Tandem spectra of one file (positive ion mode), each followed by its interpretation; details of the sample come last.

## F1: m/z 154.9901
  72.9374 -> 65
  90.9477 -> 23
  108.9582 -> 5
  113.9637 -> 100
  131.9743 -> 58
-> Reads as inorganic or metal-containing ion. Estimated probability 0.80. Retention time: 50 s.

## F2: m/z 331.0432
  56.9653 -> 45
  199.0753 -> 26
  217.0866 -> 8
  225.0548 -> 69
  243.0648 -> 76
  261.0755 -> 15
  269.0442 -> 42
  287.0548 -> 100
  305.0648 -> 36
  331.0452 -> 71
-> Neutral losses: CO2 to 287.0548. Retention time: 51 s.

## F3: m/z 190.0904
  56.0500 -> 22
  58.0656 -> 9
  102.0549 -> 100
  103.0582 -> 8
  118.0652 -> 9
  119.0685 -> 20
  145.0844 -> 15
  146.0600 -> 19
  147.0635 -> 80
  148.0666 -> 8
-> Best ion formula, uncertain: C8H16NO2S+. This spectrum alone may not be enough to confirm it. Retention time: 51 s.

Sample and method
Organism: Rattus norvegicus
Mass spectrometer: Q Exactive
Preparation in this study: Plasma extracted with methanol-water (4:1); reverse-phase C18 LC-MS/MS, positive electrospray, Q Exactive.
Sample metadata: method: C18 reverse phase, positive mode, Q Exactive; treatment: control diet; strain: Sprague-Dawley; extract: methanol-water (4:1); time: day 60; light cycle: normal light-dark; material: blood plasma; latitude and longitude as deposited: 40.10 N, 102.50 W
Study: ONR Primary - Rat - plasma
